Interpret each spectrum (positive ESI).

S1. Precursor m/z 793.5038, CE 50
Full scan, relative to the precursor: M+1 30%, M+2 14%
84.0808[46][C5H10N+] 86.0971[10][C5H12N+] 110.0712[80][C5H8N3+]
129.1023[27][C6H13N2O+] 156.0769[100][C6H10N3O2+] 244.9055[10]
397.2550[30] 536.4775[11]
What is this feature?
Best ion formula, uncertain: C36H65N12O8+. RT = 14.5 min

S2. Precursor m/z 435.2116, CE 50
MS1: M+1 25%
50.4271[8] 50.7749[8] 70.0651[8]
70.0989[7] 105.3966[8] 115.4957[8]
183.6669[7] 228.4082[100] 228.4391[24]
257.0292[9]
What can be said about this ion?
Composition C18H32KN6O4+; not identified further. This ion alone may not settle the call. Some main peaks are unassigned, so the spectrum may be mixed. RT = 14.5 min

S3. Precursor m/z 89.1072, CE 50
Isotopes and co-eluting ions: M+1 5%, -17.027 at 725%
72.0807[100][C4H10N+]
What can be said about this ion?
[M+H]+ of C4H12N2; best candidate, uncertain: Putrescine, NCCCCN. Likely class: Organonitrogen compounds. RT = 14.5 min.
Chance of each structure for C4H12N2 [M+H]+: Putrescine, NCCCCN: 0.66; N-Ethylethylenediamine, CCNCCN: 0.11; other: 0.23

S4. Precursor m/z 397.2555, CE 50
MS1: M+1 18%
83.0603[4][C4H7N2+] 84.0807[71][C5H10N+] 86.0964[7][C5H12N+]
95.0603[6][C5H7N2+] 110.0712[100][C5H8N3+] 129.1021[22][C6H13N2O+]
156.0767[92][C6H10N3O2+] 197.1649[5][C11H21N2O+] 269.1604[7][C12H21N4O3+]
Identity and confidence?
Tentatively CC(C)CC(NC(=O)C(Cc1cnc[nH]1)NC(=O)C(N)CCCCN)C(=O)O or a related isomer (C18H32N6O4, [M+H]+). RT = 14.5 min

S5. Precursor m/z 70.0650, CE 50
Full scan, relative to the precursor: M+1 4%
41.0384[1][C3H5+] 43.0542[1][C3H7+] 70.0650[100][C4H8N+ precursor]
What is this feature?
Composition C4H8N+; not identified further. RT = 14.5 min

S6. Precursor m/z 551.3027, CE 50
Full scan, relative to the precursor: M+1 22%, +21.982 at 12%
70.0650[22][C4H8N+] 84.0805[100][C5H10N+] 276.1552[27][C11H22N3O5+]
288.7954[15] 304.1890[14] 399.1422[15]
Annotation?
Likely formula C11H21N3O5 ([2M+H]+, ion C22H43N6O10+). This ion alone may not settle the call. RT = 14.5 min

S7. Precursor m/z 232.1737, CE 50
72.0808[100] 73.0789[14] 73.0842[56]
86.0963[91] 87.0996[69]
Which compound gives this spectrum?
Tentatively ValylIsoleucine, CCC(C)C(NC(=O)C(N)C(C)C)C(=O)O or a related isomer (C11H22N2O3, [M+H]+). Likely class: Carboxylic acids and derivatives. The selected precursor is its M+1 isotope peak. RT = 14.5 min

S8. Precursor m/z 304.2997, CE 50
60.0555[16] 70.0650[100][C4H8N+] 84.0443[4]
112.0868[11] 175.1189[12] 287.1347[8]
What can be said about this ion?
Tentatively Benzododecinium, CCCCCCCCCCCC[N+](C)(C)Cc1ccccc1 or a related isomer (C21H38N, [M]+). The spectrum may be mixed. RT = 14.5 min.
Chance of each structure for C21H38N [M]+: Benzododecinium, CCCCCCCCCCCC[N+](C)(C)Cc1ccccc1: 0.68; other: 0.32

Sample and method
Species: Escherichia coli
Instrument: Thermo Orbitrap Exploris 240
This injection: material: culture supernatant; strain: clinical isolate; dose: 4x MIC; time: 2 h
Project: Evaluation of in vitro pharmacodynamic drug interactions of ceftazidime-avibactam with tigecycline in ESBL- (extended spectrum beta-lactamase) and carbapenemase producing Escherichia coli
